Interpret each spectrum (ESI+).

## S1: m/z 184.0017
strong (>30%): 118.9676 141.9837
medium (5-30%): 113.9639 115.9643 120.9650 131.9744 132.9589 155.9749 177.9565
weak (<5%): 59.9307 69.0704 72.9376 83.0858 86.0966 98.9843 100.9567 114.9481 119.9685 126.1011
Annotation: Likely inorganic or metal-containing ion. (p = 0.80). Eluted at 466 s.

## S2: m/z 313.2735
strong (>30%): 57.0705 [C4H9+] 71.0860 [C5H11+] 313.2733 [C19H37O3+ precursor]
medium (5-30%): 57.0340 [C3H5O+] 67.0546 [C5H7+] 69.0703 [C5H9+] 81.0701 [C6H9+] 83.0857 [C6H11+] 85.1015 [C6H13+] 89.0602 95.0856 [C7H11+] 109.1014 [C8H13+] 123.1171 [C9H15+] 257.0847 308.9017
weak (<5%): 57.9208 78.9122 85.9961 97.1012 [C7H13+] 135.1171 [C10H15+] 193.9709 218.8690 287.9607
Annotation: Probably MG 16:0, C19H38O4, as [M+H-H2O]+. (p = 0.81). Eluted at 474 s.

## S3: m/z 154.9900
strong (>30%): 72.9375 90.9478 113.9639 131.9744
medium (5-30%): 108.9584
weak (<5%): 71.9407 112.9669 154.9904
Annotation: Likely inorganic or metal-containing ion. (p = 0.80). Eluted at 475 s.

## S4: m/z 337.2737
strong (>30%): 67.0546 [C5H7+] 69.0703 [C5H9+] 81.0701 [C6H9+] 95.0856 [C7H11+] 109.1014 [C8H13+] 337.2738 [C21H37O3+ precursor]
medium (5-30%): 55.0548 [C4H7+] 57.0341 [C3H5O+] 57.0704 [C4H9+] 79.0544 [C6H7+] 83.0858 [C6H11+] 91.0544 [C7H7+] 93.0700 [C7H9+] 97.0650 [C6H9O+] 97.1013 [C7H13+] 105.0701 [C8H9+] 107.0856 [C8H11+] 119.0856 [C9H11+] 121.1013 [C9H13+] 123.1169 [C9H15+] 133.1013 [C10H13+] 135.1169 [C10H15+] 137.1326 [C10H17+] 147.1172 [C11H15+] 149.1327 [C11H17+] 161.1322 [C12H17+] 163.1483 [C12H19+] 174.9908 175.1480 [C13H19+] 185.0103 189.0059 203.0216 225.0425 239.0578 245.2264 [C18H29+] 263.2373 [C18H31O+]
Annotation: A weak lead: MG 18:2, C21H38O4, [M+H-H2O]+. (p = 0.70). Eluted at 476 s.

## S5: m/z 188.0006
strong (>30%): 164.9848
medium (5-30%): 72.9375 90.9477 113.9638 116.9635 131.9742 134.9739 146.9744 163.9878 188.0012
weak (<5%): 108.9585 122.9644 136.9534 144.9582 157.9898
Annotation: Likely inorganic or metal-containing ion. (p = 0.80). Eluted at 483 s.

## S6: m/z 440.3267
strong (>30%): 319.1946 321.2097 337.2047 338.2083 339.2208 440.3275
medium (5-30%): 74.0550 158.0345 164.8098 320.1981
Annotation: Tentative formulas, best first: C27H42N3O2+ (score 0.20, explains 53%). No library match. Eluted at 484 s.

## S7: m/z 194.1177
strong (>30%): 135.0443 [C8H7O2+] 194.1177 [C11H16NO2+ precursor]
medium (5-30%): 58.0657 [C3H8N+] 107.0491 [C7H7O+]
weak (<5%): 111.9684 112.9667 129.9787
Annotation: [M]+ of C11H16NO2; best candidate, uncertain: (4-carboxyphenyl)methyl-trimethylazanium, C[N+](C)(C)Cc1ccc(C(=O)O)cc1. (p = 0.58). Eluted at 488 s.
Structure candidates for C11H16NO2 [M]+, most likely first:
  (4-carboxyphenyl)methyl-trimethylazanium, C[N+](C)(C)Cc1ccc(C(=O)O)cc1: 58%
  (3-carboxyphenyl)methyl-trimethylazanium, C[N+](C)(C)Cc1cccc(C(=O)O)c1: 6%
  none of these: 36%

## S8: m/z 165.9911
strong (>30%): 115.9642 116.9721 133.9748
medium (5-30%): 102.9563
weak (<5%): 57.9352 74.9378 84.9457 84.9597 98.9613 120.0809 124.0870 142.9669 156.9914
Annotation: Likely inorganic or metal-containing ion. (p = 0.80). Eluted at 488 s.

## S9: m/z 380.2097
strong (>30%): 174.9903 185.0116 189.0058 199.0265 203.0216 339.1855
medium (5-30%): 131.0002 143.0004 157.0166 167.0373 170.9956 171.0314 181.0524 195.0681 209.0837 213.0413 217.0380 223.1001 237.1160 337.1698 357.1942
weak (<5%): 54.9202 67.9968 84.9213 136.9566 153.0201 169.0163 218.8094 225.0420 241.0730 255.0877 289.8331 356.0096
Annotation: Likely metal adduct ion. (p = 0.87). Eluted at 493 s.

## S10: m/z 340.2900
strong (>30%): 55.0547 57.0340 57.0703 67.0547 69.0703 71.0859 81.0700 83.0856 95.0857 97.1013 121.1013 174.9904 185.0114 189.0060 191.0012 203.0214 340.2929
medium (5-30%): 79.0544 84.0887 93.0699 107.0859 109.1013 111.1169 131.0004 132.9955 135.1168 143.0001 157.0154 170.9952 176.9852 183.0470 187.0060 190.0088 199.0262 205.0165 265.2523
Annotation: Small ions: 135.1168 C10H15+, 121.1013 C9H13+, 111.1169 C8H15+, 109.1013 C8H13+, 107.0859 C8H11+, 97.1013 C7H13+, 95.0857 C7H11+, 93.0699 C7H9+, 83.0856 C6H11+, 81.0700 C6H9+, 79.0544 C6H7+, 71.0859 C5H11+, 69.0703 C5H9+, 67.0547 C5H7+, 57.0703 C4H9+, 57.0340 C3H5O+, 55.0547 C4H7+. No confident formula. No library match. Eluted at 494 s.

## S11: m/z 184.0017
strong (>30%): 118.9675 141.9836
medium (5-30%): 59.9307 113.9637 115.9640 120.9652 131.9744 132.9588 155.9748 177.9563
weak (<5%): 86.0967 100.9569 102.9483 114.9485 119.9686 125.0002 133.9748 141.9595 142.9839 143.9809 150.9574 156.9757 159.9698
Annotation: Likely inorganic or metal-containing ion. (p = 0.80). Eluted at 498 s.

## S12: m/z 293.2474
strong (>30%): 67.0546 [C5H7+] 81.0702 [C6H9+] 95.0857 [C7H11+] 109.1013 [C8H13+] 123.1170 [C9H15+] 293.2478 [C19H33O2+ precursor]
medium (5-30%): 69.0705 [C5H9+] 83.0859 [C6H11+] 93.0696 [C7H9+] 97.1013 [C7H13+] 107.0857 [C8H11+] 121.1013 [C9H13+] 135.1168 [C10H15+] 137.1330 [C10H17+] 149.1324 [C11H17+] 173.1319 177.1648 [C13H21+] 261.2215 [C18H29O+]
weak (<5%): 55.0547 57.0703 [C4H9+] 79.0544 [C6H7+] 145.1013 [C11H13+] 226.1897 275.9086
Annotation: A weak lead: FA 18:3 methyl ester, C19H32O2, [M+H]+. (p = 0.54). Eluted at 501 s.

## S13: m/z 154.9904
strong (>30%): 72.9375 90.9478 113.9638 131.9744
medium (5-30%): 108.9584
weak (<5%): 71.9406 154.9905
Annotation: Likely inorganic or metal-containing ion. (p = 0.80). Eluted at 506 s.

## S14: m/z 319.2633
strong (>30%): 81.0702 [C6H9+] 121.1015 [C9H13+] 319.2633 [C21H35O2+ precursor]
medium (5-30%): 67.0546 [C5H7+] 69.0704 [C5H9+] 79.0544 [C6H7+] 91.0543 [C7H7+] 93.0700 [C7H9+] 95.0857 [C7H11+] 105.0696 [C8H9+] 107.0855 [C8H11+] 119.0857 [C9H11+] 131.0856 [C10H11+] 133.1013 [C10H13+] 135.1169 [C10H15+] 147.1171 [C11H15+] 161.0966 [C11H13O+] 161.1329 [C12H17+] 163.1477 [C12H19+] 175.1490 [C13H19+] 177.1641 [C13H21+] 189.1273 [C13H17O+] 191.1789 [C14H23+] 203.1432 [C14H19O+] 203.1796 [C15H23+] 245.2270 [C18H29+] 249.1856 [C16H25O2+] 269.2263 [C20H29+] 287.2372 [C20H31O+]
weak (<5%): 109.1015 [C8H13+] 149.0978 149.1321 [C11H17+] 175.1102 189.1637 [C14H21+] 205.1965 221.1540 [C14H21O2+]
Annotation: A weak lead: FA 20:3;O methyl ester, C21H36O3, [M+H-H2O]+. (p = 0.73). Eluted at 516 s.

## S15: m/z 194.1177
strong (>30%): 135.0443 [C8H7O2+] 194.1178 [C11H16NO2+ precursor]
medium (5-30%): 58.0657 [C3H8N+] 111.9682
weak (<5%): 72.1041 104.9907 107.0493 [C7H7O+] 112.9673 130.9782 135.1171
Annotation: [M]+ of C11H16NO2; best candidate, uncertain: (4-carboxyphenyl)methyl-trimethylazanium, C[N+](C)(C)Cc1ccc(C(=O)O)cc1. (p = 0.58). Eluted at 518 s.
Structure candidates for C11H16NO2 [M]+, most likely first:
  (4-carboxyphenyl)methyl-trimethylazanium, C[N+](C)(C)Cc1ccc(C(=O)O)cc1: 58%
  (3-carboxyphenyl)methyl-trimethylazanium, C[N+](C)(C)Cc1cccc(C(=O)O)c1: 6%
  none of these: 36%

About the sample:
Source: Mus musculus
MS platform: Q Exactive
Preparation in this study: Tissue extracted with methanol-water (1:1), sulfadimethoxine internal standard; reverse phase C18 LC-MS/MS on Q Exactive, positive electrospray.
Material: ileum
Method: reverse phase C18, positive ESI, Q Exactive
Extract: methanol-water (1:1)
Project: ABX 3D Mouse Plates 1-16
MassIVE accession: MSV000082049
